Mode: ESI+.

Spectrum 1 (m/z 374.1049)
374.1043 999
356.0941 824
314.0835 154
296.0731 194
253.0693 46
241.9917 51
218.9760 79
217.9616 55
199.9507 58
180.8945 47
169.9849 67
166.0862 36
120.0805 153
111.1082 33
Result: C13H21NNaO10+; most likely C13H21NO10 as [M+Na]+. No structure assigned. (p = 0.75). Retention time: 37 s.
Ranked candidates for C13H21NO10 [M+Na]+: N-Acetyl-9-O-acetylneuraminic acid, CC(=O)NC1C(O)CC(O)(C(=O)O)OC1C(O)C(O)COC(C)=O 37% | 7-O-Acetyl-N-acetylneuraminic acid, CC(=O)NC1C(O)CC(O)(C(=O)O)OC1C(OC(C)=O)C(O)CO 14% | CC(=O)NC1C(O)CC(O)(C(=O)O)OC1C(O)C(CO)OC(C)=O 6% | something else 43%
Fragment ions: 120.0805 C8H10N+ | 166.0862 C9H12NO2+ | 218.9760 C4H4NaO9+ | 241.9917 C6H5NNaO8+ | 253.0693 C10H14NaO6+ | 296.0731 C11H15NNaO7+ loss of C2H6O3 | 314.0835 C11H17NNaO8+ loss of C2H4O2 | 356.0941 C13H19NNaO9+ loss of H2O | 374.1043 C13H21NNaO10+ (precursor)

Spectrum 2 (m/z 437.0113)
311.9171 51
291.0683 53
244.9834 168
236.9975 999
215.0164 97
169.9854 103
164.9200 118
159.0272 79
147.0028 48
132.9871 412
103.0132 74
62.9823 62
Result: Formula candidates: C19H15Cl2N2O4S+ (77% of fragment height). Retention time: 29 s.

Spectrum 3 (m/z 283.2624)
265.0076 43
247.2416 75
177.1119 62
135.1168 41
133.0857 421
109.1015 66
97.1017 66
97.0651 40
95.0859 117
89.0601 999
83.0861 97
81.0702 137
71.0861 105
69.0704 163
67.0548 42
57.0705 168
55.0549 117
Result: Tentatively the lipid FA 18:1 (C18H34O2, [M+H]+). (p = 0.51). Retention time: 105 s.
Fragment ions: 55.0549 C4H7+ | 57.0705 C4H9+ | 67.0548 C5H7+ | 69.0704 C5H9+ | 71.0861 C5H11+ | 81.0702 C6H9+ | 83.0861 C6H11+ | 95.0859 C7H11+ | 97.0651 C6H9O+ | 97.1017 C7H13+ | 109.1015 C8H13+ | 135.1168 C10H15+ | 247.2416 C18H31+ loss of 2 H2O

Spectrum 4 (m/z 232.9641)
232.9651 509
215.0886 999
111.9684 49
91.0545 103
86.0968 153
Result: No annotation. Retention time: 46 s.

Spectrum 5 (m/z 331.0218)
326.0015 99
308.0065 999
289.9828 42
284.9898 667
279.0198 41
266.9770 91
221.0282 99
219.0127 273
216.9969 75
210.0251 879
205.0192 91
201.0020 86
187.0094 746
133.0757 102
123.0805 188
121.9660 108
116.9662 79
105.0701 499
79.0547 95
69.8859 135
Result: Fragments with one fitting formula: 105.0701 C8H9+, 79.0547 C6H7+. Retention time: 55 s.

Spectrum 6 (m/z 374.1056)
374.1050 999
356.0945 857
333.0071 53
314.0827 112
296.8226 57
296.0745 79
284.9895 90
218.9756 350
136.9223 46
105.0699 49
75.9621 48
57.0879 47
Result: Best ion formula, uncertain: C13H21NNaO10+. (p = 0.71). Retention time: 94 s.
Ranked candidates for C13H21NO10 [M+Na]+: N-Acetyl-9-O-acetylneuraminic acid, CC(=O)NC1C(O)CC(O)(C(=O)O)OC1C(O)C(O)COC(C)=O 43% | CC(=O)NC1C(O)C(C(C)=O)C(O)(C(=O)O)OC1C(O)C(O)CO 6% | 7-O-Acetyl-N-acetylneuraminic acid, CC(=O)NC1C(O)CC(O)(C(=O)O)OC1C(OC(C)=O)C(O)CO 5% | CC(=O)NC1C(O)CC(O)(C(=O)O)OC1C(O)C(CO)OC(C)=O 5% | something else 41%
Fragment ions: 105.0699 C8H9+ | 218.9756 C4H4NaO9+ | 296.0745 C11H15NNaO7+ loss of C2H6O3 | 356.0945 C13H19NNaO9+ loss of H2O | 374.1050 C13H21NNaO10+ (precursor)

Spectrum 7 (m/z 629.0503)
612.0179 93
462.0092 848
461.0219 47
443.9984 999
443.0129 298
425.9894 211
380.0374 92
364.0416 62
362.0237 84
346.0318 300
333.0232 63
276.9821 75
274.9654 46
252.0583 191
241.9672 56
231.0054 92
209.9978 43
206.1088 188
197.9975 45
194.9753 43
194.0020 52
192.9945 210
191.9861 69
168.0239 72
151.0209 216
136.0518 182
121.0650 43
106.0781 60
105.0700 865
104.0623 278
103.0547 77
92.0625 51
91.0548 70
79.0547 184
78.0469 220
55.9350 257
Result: Fragments with one fitting formula: 105.0700 C8H9+, 103.0547 C8H7+, 91.0548 C7H7+, 79.0547 C6H7+. Retention time: 73 s.

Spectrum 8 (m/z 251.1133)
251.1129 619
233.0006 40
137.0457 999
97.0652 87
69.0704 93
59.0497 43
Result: Formula candidates: C11H15N4O3+ (86% of fragment height). Assuming C11H15N4O3+: main product ions: 137.0457 C5H5N4O+, 97.0652 C6H9O+, 69.0704 C5H9+, 59.0497 C3H7O+. Retention time: 88 s.

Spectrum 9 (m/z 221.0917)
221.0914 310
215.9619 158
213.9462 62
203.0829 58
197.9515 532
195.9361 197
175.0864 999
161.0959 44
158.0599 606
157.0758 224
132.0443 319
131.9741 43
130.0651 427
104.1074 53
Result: Tentatively Oxindolylalanine, NC(CC1C(=O)Nc2ccccc21)C(=O)O (C11H12N2O3, [M+H]+). (p = 0.60). Retention time: 28 s.
Ranked candidates for C11H12N2O3 [M+H]+: Oxindolylalanine, NC(CC1C(=O)Nc2ccccc21)C(=O)O 60% | O=C(O)C1CC2c3ccccc3NOC2N1 4% | 2-(3-amino-2-oxo-3,4-dihydro-1H-quinolin-4-yl)acetic acid, NC1C(=O)Nc2ccccc2C1CC(=O)O 4% | O=C(O)C1CC2(O)c3ccccc3NC2N1 3% | something else 29%
Fragment ions: 130.0651 C9H8N+ loss of C2H5NO3 | 132.0443 C8H6NO+ loss of C3H7NO2 | 157.0758 C10H9N2+ loss of CH2O2 + H2O | 158.0599 C10H8NO+ loss of CH5NO2 | 175.0864 C10H11N2O+ loss of CH2O2 | 221.0914 C11H13N2O3+ (precursor)

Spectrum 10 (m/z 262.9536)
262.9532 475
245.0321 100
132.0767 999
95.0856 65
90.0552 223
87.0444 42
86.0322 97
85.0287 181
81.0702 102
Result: Not annotated. Retention time: 55 s.

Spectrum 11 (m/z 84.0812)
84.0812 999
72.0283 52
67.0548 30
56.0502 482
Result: C5H10N+; most likely C5H9N as [M+H]+. No structure assigned. (p = 0.87). Retention time: 97 s.
Fragment ions: 56.0502 C3H6N+ loss of C2H4 | 67.0548 C5H7+ loss of NH3 | 84.0812 C5H10N+ (precursor)

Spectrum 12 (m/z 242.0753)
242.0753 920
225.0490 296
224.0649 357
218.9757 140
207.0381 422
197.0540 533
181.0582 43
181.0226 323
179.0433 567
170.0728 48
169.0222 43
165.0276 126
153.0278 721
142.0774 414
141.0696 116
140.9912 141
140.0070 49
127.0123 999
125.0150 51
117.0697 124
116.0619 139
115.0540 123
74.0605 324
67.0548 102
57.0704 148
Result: Mass differences fit NH3 to 225.0490, H2O to 224.0649, H2O + NH3 to 207.0381, CH3NO to 197.0540. Fragments with one fitting formula: 141.0696 C11H9+, 115.0540 C9H7+, 74.0605 C3H8NO+. Retention time: 120 s.

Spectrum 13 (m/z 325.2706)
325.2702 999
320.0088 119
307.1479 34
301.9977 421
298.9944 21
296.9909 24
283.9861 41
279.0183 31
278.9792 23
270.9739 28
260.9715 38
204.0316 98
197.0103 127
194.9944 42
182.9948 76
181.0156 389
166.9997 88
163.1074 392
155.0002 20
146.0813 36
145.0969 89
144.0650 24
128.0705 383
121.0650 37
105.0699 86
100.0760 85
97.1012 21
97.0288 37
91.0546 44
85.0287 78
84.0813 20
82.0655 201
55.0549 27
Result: Fragments with one fitting formula: 121.0650 C8H9O+, 105.0699 C8H9+, 100.0760 C5H10NO+, 97.1012 C7H13+, 97.0288 C5H5O2+, 91.0546 C7H7+, 85.0287 C4H5O2+, 82.0655 C5H8N+, 55.0549 C4H7+. Retention time: 46 s.

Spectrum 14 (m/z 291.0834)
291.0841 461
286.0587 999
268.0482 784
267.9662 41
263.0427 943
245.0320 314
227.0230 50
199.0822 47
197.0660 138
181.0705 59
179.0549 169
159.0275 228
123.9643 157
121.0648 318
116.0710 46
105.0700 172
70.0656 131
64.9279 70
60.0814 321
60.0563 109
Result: Fragments with one fitting formula: 105.0700 C8H9+, 70.0656 C4H8N+, 60.0814 C3H10N+. Retention time: 63 s.

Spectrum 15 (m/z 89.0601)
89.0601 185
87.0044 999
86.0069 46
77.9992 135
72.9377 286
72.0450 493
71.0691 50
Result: Best ion formula, uncertain: C4H9O2+. Possibly formed in the source. Some main peaks are unassigned, so the spectrum may be mixed. Retention time: 77 s.

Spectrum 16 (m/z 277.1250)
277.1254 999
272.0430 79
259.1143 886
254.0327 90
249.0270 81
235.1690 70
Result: Mass differences fit H2O to 259.1143. Formula candidates: C16H21O2S+ (46% of fragment height). The first would be C16H20O2S as [M+H]+. Retention time: 41 s.

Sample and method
Mass spectrometer: q-exactive plus
Sample: run type: pooled QC
Project: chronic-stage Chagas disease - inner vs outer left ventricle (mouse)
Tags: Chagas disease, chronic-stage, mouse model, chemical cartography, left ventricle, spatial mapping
